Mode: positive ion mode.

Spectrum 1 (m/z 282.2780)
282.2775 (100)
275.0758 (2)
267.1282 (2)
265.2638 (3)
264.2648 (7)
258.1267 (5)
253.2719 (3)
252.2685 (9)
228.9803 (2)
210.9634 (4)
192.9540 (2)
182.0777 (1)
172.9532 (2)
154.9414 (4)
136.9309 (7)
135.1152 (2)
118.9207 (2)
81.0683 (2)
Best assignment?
Best ion formula, uncertain: C18H36NO+. Observed at 414 s.

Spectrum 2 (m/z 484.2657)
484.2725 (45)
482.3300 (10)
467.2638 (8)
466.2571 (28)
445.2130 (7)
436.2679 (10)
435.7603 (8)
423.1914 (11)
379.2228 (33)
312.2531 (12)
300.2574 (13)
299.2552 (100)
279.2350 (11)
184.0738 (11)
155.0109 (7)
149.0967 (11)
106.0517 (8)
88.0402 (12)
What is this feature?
Likely the lipid LPS 15:0 (C21H42NO9P, [M+H]+). (p = 0.75). Observed at 415 s.
Annotated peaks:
  88.0402 C3H6NO2+
  149.0967 C10H13O+
  299.2552 C18H35O3+
  312.2531 C18H34NO3+
  379.2228 C18H36O6P+
  466.2571 C21H41NO8P+

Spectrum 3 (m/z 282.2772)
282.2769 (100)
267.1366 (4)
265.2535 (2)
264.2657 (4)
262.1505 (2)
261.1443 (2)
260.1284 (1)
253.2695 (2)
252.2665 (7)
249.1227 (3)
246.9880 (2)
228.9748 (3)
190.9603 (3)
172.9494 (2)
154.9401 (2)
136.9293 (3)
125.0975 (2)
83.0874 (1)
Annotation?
Best ion formula, uncertain: C18H36NO+. Observed at 415 s.

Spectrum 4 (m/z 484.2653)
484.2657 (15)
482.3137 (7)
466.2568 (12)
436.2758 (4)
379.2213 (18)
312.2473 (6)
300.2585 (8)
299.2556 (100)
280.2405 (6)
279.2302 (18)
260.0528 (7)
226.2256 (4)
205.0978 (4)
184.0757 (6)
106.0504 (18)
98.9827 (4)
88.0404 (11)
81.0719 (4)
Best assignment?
A weak lead: LPS 15:0, C21H42NO9P, [M+H]+. (p = 0.51). Observed at 415 s.
Annotated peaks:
  98.9827 H4O4P+
  106.0504 C3H8NO3+
  184.0757 C12H10NO+
  205.0978 C9H18O3P+
  279.2302 C18H31O2+
  299.2556 C18H35O3+
  379.2213 C18H36O6P+
  466.2568 C21H41NO8P+
  484.2657 C21H43NO9P+ (precursor)

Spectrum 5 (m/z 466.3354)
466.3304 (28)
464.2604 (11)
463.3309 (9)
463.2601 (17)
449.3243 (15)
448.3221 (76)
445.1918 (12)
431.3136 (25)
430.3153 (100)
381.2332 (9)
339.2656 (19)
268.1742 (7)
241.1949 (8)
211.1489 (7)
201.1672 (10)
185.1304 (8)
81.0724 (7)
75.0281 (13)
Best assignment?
The ion is C27H48NO3S+. This scan alone may not settle the call. Observed at 417 s.

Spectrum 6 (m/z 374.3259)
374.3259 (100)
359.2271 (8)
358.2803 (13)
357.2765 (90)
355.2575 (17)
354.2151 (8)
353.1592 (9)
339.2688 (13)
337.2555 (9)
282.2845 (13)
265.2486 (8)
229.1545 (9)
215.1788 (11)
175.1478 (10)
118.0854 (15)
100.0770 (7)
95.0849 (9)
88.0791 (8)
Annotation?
Best ion formula, uncertain: C21H44NO4+. This scan alone may not settle the call. Much of the strong signal is not assigned to this ion. Observed at 418 s.

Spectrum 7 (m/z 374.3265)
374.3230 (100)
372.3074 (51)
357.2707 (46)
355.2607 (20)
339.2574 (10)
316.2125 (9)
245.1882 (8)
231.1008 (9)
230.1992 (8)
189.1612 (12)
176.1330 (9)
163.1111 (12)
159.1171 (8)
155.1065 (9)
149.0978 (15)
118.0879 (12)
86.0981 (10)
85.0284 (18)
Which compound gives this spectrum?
Best ion formula, uncertain: C21H44NO4+. This scan alone may not settle the call. Observed at 420 s.

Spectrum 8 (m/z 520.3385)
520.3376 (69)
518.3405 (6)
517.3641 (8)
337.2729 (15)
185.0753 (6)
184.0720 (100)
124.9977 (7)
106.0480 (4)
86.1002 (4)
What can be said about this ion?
Likely the lipid LPC 18:2 (C26H50NO7P, [M+H]+). (p = 0.78). Observed at 423 s.
Annotated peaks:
  106.0480 C3H8NO3+
  124.9977 C2H6O4P+
  184.0720 C5H15NO4P+
  337.2729 C21H37O3+
  520.3376 C26H51NO7P+ (precursor)

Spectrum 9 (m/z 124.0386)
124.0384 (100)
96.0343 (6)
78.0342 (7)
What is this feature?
Tentatively Picolinic acid, O=C(O)c1ccccn1 (C6H5NO2, [M+H]+). Class: Pyridines and derivatives. This scan alone may not settle the call. (p = 0.68). Observed at 423 s.
Chance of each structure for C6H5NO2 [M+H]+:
  Picolinic acid, O=C(O)c1ccccn1 (0.68)
  nicotinic acid, O=C(O)c1cccnc1 (0.13)
  Isonicotinic acid, O=C(O)c1ccncc1 (0.03)
  none of these (0.16)
Annotated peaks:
  78.0342 C5H4N+
  124.0384 C6H6NO2+ (precursor)

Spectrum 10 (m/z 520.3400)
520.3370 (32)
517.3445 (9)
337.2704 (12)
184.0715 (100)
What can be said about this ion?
A weak lead: LPC 18:2, C26H50NO7P, [M+H]+. (p = 0.58). Observed at 424 s.
Annotated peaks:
  184.0715 C5H15NO4P+
  337.2704 C21H37O3+
  520.3370 C26H51NO7P+ (precursor)

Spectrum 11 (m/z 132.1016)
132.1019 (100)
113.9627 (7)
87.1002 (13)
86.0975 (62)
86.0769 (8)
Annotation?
The ion is C6H14NO2+. This scan alone may not settle the call. Observed at 424 s.

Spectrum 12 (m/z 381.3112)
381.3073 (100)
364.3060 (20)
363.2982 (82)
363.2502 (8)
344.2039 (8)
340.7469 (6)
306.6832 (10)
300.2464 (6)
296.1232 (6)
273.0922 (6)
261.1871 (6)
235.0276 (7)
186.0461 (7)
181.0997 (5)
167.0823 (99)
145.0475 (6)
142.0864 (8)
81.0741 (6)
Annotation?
Precursor loses H2O to 363.2982. By mass alone: 142.0864 C7H12NO2+. No confident formula. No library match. Observed at 425 s.

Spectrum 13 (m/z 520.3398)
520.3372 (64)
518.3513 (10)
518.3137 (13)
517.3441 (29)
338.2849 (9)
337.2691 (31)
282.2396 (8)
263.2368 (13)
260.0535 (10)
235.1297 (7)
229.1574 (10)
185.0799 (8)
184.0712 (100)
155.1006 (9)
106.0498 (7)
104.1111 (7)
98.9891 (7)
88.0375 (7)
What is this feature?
Best ion formula, uncertain: C26H51NO7P+. Class: Glycerophospholipids. (p = 0.57). Observed at 426 s.
Annotated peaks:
  88.0375 C3H6NO2+
  106.0498 C3H8NO3+
  184.0712 C5H15NO4P+
  185.0799 C9H13O4+
  229.1574 C16H21O+
  235.1297 C14H19O3+
  263.2368 C18H31O+
  282.2396 C17H32NO2+
  337.2691 C21H37O3+
  338.2849 C24H36N+
  520.3372 C26H51NO7P+ (precursor)

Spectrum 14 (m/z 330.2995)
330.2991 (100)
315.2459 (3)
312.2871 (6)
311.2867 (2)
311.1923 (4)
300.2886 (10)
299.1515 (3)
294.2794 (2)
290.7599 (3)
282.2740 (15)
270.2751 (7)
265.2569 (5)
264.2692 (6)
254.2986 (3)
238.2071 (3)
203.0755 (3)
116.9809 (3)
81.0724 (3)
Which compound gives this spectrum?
Best ion formula, uncertain: C19H40NO3+. Observed at 426 s.

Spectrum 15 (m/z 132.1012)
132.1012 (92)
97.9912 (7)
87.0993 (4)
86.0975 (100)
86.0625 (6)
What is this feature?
Best ion formula, uncertain: C6H14NO2+. This scan alone may not settle the call. Observed at 427 s.

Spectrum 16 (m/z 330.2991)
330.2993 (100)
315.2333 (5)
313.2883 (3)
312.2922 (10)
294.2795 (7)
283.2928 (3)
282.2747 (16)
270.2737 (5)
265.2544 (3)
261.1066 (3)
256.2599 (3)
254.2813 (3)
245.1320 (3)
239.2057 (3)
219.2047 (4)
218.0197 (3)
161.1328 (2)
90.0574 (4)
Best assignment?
The ion is C19H40NO3+. Observed at 427 s.

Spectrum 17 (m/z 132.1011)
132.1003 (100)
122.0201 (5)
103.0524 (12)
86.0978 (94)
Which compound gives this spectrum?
The ion is C6H14NO2+. Observed at 428 s.

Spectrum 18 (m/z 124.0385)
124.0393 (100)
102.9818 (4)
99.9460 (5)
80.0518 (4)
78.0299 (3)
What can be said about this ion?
The ion is C6H6NO2+. Observed at 428 s.

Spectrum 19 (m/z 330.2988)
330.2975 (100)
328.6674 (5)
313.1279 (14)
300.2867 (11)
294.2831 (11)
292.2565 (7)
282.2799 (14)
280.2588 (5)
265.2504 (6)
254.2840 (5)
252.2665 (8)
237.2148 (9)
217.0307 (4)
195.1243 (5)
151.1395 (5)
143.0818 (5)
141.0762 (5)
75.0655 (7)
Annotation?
Best ion formula, uncertain: C19H40NO3+. Observed at 430 s.

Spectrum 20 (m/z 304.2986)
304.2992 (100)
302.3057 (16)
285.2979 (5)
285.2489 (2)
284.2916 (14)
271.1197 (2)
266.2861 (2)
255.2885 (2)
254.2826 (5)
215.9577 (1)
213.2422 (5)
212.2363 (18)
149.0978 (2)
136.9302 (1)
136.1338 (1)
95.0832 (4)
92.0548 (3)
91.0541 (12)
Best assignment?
Benzododecinium, CCCCCCCCCCCC[N+](C)(C)Cc1ccccc1 or a close isomer (C21H38N, [M]+). Observed at 432 s.

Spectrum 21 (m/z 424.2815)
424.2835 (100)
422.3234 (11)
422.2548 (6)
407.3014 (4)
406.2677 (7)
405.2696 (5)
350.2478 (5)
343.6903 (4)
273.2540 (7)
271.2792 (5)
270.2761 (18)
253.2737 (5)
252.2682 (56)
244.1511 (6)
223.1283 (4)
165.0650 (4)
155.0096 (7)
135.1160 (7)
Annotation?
Best ion formula, uncertain: C20H43NO6P+. (p = 0.61). Observed at 433 s.
Annotated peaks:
  135.1160 C10H15+
  155.0096 C3H8O5P+
  252.2682 C17H34N+
  270.2761 C17H36NO+
  406.2677 C20H41NO5P+
  424.2835 C20H43NO6P+ (precursor)

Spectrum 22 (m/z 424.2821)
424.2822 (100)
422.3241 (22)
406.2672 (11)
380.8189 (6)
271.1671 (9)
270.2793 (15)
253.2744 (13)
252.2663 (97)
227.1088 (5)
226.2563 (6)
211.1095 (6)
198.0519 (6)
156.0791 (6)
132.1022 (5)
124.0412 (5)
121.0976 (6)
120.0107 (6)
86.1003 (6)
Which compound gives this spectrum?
Best ion formula, uncertain: C20H43NO6P+. This scan alone may not settle the call. (p = 0.79). Observed at 435 s.
Annotated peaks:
  132.1022 C6H14NO2+
  156.0791 C11H10N+
  198.0519 C5H13NO5P+
  252.2663 C17H34N+
  270.2793 C17H36NO+
  271.1671 C11H28O5P+
  406.2672 C20H41NO5P+
  424.2822 C20H43NO6P+ (precursor)

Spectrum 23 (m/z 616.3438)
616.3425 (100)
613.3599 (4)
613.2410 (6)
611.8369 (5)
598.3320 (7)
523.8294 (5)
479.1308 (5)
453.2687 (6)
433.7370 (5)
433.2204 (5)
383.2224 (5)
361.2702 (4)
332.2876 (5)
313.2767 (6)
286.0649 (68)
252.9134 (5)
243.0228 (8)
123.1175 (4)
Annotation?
Best ion formula, uncertain: C27H55NO12P+. This scan alone may not settle the call. Observed at 436 s.

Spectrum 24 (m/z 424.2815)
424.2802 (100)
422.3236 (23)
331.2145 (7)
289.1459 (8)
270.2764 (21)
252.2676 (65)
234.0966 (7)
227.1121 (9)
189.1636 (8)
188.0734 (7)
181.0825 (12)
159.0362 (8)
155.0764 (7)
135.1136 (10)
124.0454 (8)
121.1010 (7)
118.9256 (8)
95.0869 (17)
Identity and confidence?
Best ion formula, uncertain: C20H43NO6P+. This scan alone may not settle the call. Observed at 436 s.

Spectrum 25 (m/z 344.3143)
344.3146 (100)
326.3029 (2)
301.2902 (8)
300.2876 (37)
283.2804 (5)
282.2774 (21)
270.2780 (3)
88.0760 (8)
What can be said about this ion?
C20H42NO3+; most likely C20H41NO3 as [M+H]+. No structure assigned. (p = 0.73). Observed at 437 s.
Chance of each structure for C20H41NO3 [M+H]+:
  4-(hydroxymethyl)-2-methyl-6-tetradecyl-1,3-oxazinan-5-ol, CCCCCCCCCCCCCCC1OC(C)NC(CO)C1O (0.10)
  none of these (0.90)
Annotated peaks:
  88.0760 C4H10NO+
  270.2780 C17H36NO+
  282.2774 C18H36NO+
  300.2876 C18H38NO2+
  326.3029 C20H40NO2+
  344.3146 C20H42NO3+ (precursor)

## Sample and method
Organism or sample type: Mus musculus
Acquired on: maXis
Study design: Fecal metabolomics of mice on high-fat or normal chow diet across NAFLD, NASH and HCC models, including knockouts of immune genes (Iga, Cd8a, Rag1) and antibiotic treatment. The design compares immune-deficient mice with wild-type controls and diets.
Time: 5 months
Material: feces
Method: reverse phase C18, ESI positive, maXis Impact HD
Extract: ethanol-water (9:1)
Strain: C57Bl/6
Treatment: high-fat diet
Health: FVB, NASH driven HCC
Antibiotics: none
Title: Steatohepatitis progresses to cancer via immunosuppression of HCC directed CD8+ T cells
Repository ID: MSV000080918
